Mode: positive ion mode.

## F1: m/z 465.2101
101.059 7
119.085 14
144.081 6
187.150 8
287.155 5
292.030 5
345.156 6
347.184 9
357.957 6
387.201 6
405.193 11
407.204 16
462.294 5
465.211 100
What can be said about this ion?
Ion formula probably C22H34NaO9+. A better scan would help confirm this. Elutes at 287 s.

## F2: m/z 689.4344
89.059 19 <C4H9O2+>
133.086 20
143.106 100 <C8H15O2+>
146.093 7
167.089 8
194.843 9
221.137 8 <C10H21O5+>
234.147 11
270.126 11 <C17H18O3+•>
275.184 12 <C14H27O5+>
657.354 8
680.411 10
687.413 11
689.436 17 <precursor>
Best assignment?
Ion formula probably C32H65O15+. Another ion of the same compound would help confirm this. Elutes at 265 s.

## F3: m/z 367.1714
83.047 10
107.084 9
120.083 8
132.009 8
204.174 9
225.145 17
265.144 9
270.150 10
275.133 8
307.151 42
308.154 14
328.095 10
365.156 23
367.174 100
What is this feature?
Ion formula probably C17H28NaO7+. A better scan would help confirm this. Elutes at 265 s.

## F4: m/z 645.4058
87.046 12
89.059 24 <C4H9O2+>
133.086 14
143.106 100 <C8H15O2+>
144.107 12
177.114 11
187.131 11
275.188 14
347.205 8 <C17H31O7+>
467.202 8
566.526 9
643.263 13
643.357 9
645.407 19 <precursor>
What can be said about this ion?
Ion formula probably C30H61O14+. Elutes at 264 s.
Candidates for C30H60O14 [M+H]+, with the chance of each: CCCCCC(=O)OCCOCCOCCOCCOCCOCCOCCOCCOCCOCCOCCOCCO 0.14; something else 0.86

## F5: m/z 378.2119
79.052 11
93.072 26
121.101 100 <C9H13+>
122.105 18
177.128 20 <C12H17O+>
181.122 14 <C11H17O2+ loss of C6H15NO6>
195.135 8
237.147 39 <C14H21O3+ loss of C3H11NO5>
241.143 10 <C13H21O4+ loss of C4H11NO4>
259.137 9
301.166 61
302.167 10
319.150 28
320.159 10
What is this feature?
Likely formula C17H28O8 ([M+NH4]+, ion C17H32NO8+). Elutes at 276 s.

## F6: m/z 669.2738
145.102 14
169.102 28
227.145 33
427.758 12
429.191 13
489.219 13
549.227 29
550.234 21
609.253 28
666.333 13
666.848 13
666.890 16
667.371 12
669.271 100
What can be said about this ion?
Neutral losses: C2H4O2 to 609.253. Elutes at 282 s.

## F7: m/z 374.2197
95.084 4
119.087 6
121.101 8 <C9H13+>
147.116 6 <C11H15+>
149.132 4 <C11H17+>
177.126 15
199.135 4
237.148 100 <C14H21O3+ loss of C4H11NO4>
238.155 12 <C14H22O3+•>
262.075 5
297.169 5 <C16H25O5+ loss of C2H7NO2>
318.995 5
329.316 5
372.241 8
Best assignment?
Ion formula probably C18H32NO7+. A better scan would help confirm this. Elutes at 275 s.

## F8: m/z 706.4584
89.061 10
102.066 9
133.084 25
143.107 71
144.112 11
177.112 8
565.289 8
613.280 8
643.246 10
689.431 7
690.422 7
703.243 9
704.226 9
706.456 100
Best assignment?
Ion formula probably C32H68NO15+. A better scan would help confirm this. Elutes at 264 s.

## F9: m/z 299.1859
93.071 22
95.086 24 <C7H11+>
107.085 23 <C8H11+ loss of C8H16O5>
109.105 12
121.101 100 <C9H13+ loss of C7H14O5>
125.094 11
133.099 16
135.115 12
137.096 14 <C9H13O+ loss of C7H14O4>
161.135 55
179.142 51 <C12H19O+ loss of C4H8O4>
183.100 12 <C10H15O3+ loss of C6H12O2>
239.164 21 <C14H23O3+ loss of C2H4O2>
240.168 12
Annotation?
Ion formula C16H27O5+; adduct and structure open. A better scan would help confirm this. Elutes at 277 s.
Candidates for C16H26O5 [M+H]+, with the chance of each: CC(=O)OCCCC(=O)C1(C)CC(OC(C)=O)CC1(C)C 0.16; COC1OC(OC(C)=O)C23OCCC2C(C)CCC3C1C 0.15; CC(=O)OCCCC12OC1(C)CC(OC(C)=O)CC2(C)C 0.06; something else 0.63

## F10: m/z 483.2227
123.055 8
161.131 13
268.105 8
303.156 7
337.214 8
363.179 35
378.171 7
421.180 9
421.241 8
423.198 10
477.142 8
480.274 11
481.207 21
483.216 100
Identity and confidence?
No confident match or formula. Elutes at 282 s.

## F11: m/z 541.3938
89.058 10
117.090 100 <C6H13O2+>
133.087 18
171.132 13
175.133 50 <C9H19O3+>
232.133 10
233.174 27 <C12H25O4+>
291.208 11
349.270 11
351.200 11
359.155 9
367.273 15
481.249 21
539.205 20
What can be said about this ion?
Likely PPG (9), CC(O)COC(C)COC(C)COC(C)COC(C)COC(C)COC(C)COC(C)COC(C)CO (C27H56O10, [M+H]+). Elutes at 281 s.
Candidates for C27H56O10 [M+H]+, with the chance of each: PPG (9), CC(O)COC(C)COC(C)COC(C)COC(C)COC(C)COC(C)COC(C)COC(C)CO 0.83; something else 0.17

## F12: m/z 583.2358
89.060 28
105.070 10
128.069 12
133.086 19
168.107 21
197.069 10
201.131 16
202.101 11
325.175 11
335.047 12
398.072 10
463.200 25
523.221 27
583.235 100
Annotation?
Ion formula probably C28H39O13+. A better scan would help confirm this. Elutes at 268 s.

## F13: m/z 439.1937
89.059 2 <C4H9O2+>
95.054 2
119.085 2 <C9H11+>
135.081 3 <C9H11O+>
159.118 3
163.110 2 <C9H16NaO+>
177.127 9 <C12H17O+>
199.109 2 <C12H16NaO+>
227.161 2 <C11H24NaO3+>
319.149 3
320.151 2
379.175 11 <C20H27O7+ loss of H5NaO2>
380.177 4
439.194 100 <precursor>
What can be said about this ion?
Ion formula probably C20H32NaO9+. Elutes at 272 s.

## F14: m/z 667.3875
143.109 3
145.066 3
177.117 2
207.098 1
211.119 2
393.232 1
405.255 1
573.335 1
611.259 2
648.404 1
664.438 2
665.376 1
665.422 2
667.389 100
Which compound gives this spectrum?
Ion formula C30H60NaO14+; adduct and structure open. Another ion of the same compound would help confirm this. Elutes at 263 s.

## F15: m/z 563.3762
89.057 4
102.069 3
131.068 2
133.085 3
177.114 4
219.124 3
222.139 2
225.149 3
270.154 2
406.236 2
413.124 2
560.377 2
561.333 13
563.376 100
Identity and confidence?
Ion formula C27H56NaO10+; adduct and structure open. Another ion of the same compound would help confirm this. Elutes at 280 s.

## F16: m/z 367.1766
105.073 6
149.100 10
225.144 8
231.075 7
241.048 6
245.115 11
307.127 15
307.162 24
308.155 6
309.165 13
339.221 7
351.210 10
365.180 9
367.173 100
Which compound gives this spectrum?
Ion formula probably C19H27O7+. A better scan would help confirm this. Elutes at 264 s.

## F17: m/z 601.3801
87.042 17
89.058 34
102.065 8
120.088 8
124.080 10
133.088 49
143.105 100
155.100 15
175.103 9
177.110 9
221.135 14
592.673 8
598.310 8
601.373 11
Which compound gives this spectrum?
Ion formula probably C28H57O13+. Elutes at 262 s.

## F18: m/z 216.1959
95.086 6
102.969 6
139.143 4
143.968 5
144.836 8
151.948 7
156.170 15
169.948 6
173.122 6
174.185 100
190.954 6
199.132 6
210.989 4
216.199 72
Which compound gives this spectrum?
Neutral losses: C2H2O to 174.185. By mass alone: 174.185 C10H24NO+. Candidate ion formulas, none certain: C12H26NO2+, score 0.12. Elutes at 268 s.

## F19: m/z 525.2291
119.085 3 <C9H11+>
145.101 14 <C11H13+>
159.122 4
161.130 3
203.142 5 <C14H19O+>
203.176 3
241.172 4
345.168 7 <C18H26NaO5+ loss of C6H12O6>
346.154 3
405.192 12 <C22H29O7+ loss of C2H9NaO4>
465.208 17 <C22H34NaO9+ loss of C2H4O2>
466.215 4 <C22H35NaO9+•>
523.284 4
525.230 100 <precursor>
Best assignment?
Ion formula probably C24H38NaO11+. Elutes at 287 s.

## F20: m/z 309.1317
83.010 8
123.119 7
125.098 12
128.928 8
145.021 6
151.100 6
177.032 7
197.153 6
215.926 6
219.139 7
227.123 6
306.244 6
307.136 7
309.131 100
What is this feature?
Ion formula probably C14H22NaO6+. A better scan would help confirm this. Elutes at 271 s.

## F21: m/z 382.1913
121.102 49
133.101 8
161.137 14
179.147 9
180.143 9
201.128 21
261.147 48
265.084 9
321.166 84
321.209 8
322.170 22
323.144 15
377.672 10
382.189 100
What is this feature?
Ion formula probably C18H30NaO7+. What was isolated is the M+1 isotope of that ion. Elutes at 279 s.

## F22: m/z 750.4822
90.062 9
133.088 13
143.106 100 <C8H15O2+>
221.136 10
410.161 6
478.526 7
503.747 8
610.352 7
613.358 8
665.404 7
740.338 7
748.272 7
748.500 7
750.478 52 <precursor>
Identity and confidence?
Likely formula C34H68O16 ([M+NH4]+, ion C34H72NO16+). A better scan would help confirm this. Elutes at 266 s.
Candidates for C34H68O16 [M+NH4]+, with the chance of each: CCCCCC(=O)OCCOCCOCCOCCOCCOCCOCCOCCOCCOCCOCCOCCOCCOCCO (in silico) 0.16; something else 0.84

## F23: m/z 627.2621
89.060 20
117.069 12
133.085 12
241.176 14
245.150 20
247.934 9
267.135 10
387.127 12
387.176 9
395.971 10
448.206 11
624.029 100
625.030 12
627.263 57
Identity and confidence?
Ion formula probably C26H47N2O11S2+. The call may need more than this one scan. Elutes at 284 s.

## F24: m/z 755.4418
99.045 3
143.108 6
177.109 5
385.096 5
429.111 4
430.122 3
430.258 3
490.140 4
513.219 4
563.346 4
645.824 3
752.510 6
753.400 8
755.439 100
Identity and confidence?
Ion formula probably C34H68NaO16+. Another ion of the same compound would help confirm this. Elutes at 266 s.

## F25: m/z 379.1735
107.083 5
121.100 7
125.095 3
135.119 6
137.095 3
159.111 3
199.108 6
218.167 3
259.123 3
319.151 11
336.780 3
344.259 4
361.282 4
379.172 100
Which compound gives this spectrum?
Ion formula C18H28NaO7+; adduct and structure open. A better scan would help confirm this. Elutes at 270 s.

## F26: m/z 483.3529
117.090 100 <C6H13O2+>
119.067 7
133.085 18
160.125 8
171.131 12
175.134 48
199.141 9
210.119 7
221.143 8
233.176 18 <C12H25O4+>
305.106 9
319.188 8
443.264 13
481.270 9
Which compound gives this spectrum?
Likely PPG (8), CC(O)COC(C)COC(C)COC(C)COC(C)COC(C)COC(C)COC(C)CO (C24H50O9, [M+H]+). Likely class: Organooxygen compounds. Elutes at 262 s.
Candidates for C24H50O9 [M+H]+, with the chance of each: PPG (8), CC(O)COC(C)COC(C)COC(C)COC(C)COC(C)COC(C)COC(C)CO 0.83; CC(O)COC(C)COC(C)COC(C)COCC(C)OCC(C)OCC(C)OCC(C)O 0.05; something else 0.12

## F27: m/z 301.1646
79.054 22 <C6H7+>
93.069 44 <C7H9+>
109.100 14
119.085 10 <C9H11+ loss of C6H14O6>
121.100 100 <C9H13+ loss of C6H12O6>
122.105 30
129.071 10
137.133 8
161.132 21 <C12H17+ loss of C3H8O6>
179.143 13 <C12H19O+ loss of C3H6O5>
181.128 17
190.045 16
239.156 13
241.144 10 <C13H21O4+ loss of C2H4O2>
What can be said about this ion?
Ion formula probably C15H25O6+. Elutes at 276 s.

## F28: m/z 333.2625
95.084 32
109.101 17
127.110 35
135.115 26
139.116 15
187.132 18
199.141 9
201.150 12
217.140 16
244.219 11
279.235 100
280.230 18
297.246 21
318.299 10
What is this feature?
Ion formula C18H37O5+; adduct and structure open. A better scan would help confirm this. Elutes at 286 s.

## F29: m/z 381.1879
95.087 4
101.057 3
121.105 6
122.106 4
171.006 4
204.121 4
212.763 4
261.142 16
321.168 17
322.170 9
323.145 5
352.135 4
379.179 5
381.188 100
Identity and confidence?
Ion formula probably C18H30NaO7+. Elutes at 284 s.

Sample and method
Source: Homo sapiens
Acquired on: maXis
Preparation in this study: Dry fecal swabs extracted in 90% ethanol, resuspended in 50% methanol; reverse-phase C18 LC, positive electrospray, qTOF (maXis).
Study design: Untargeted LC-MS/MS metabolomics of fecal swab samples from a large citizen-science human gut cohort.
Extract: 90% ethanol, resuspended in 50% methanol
Clinical group: healthy
Material: feces
Dataset: AmericanGut3K dataset
